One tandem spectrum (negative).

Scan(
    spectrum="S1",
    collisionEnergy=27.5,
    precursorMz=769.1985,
    peaks=[(149.0239, 4), (150.0317, 2), (164.0477, 13, "C9H8O3-•"), (165.0547, 2), (190.0275, 2), (205.0506, 4), (223.0609, 8, "C11H11O5-"), (268.0099, 3), (268.0375, 79, "C15H8O5-•"), (269.0454, 100, "C15H9O5-"), (283.0593, 3), (545.1304, 53, "C26H25O13-"), (563.1345, 2), (590.4904, 2), (612.7222, 2), (769.1981, 84, "C37H37O18- precursor")]
)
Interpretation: Ion formula probably C37H37O18-.
Possible structures for C37H38O18 [M-H]- (probability): COc1cc(C=CC(=O)OCC2OC(Oc3cc4c(OC5OC(CO)C(O)C(O)C5O)cc(=O)cc-4oc3-c3ccc(O)cc3)C(O)C(O)C2O)ccc1O 10%; none of these 90%

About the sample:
Organism listed for the study: Oryza sativa
Acquired on: Q Exactive
Title: Reference metabolome of Oryza sativa, several tissues, redundant spectra removed
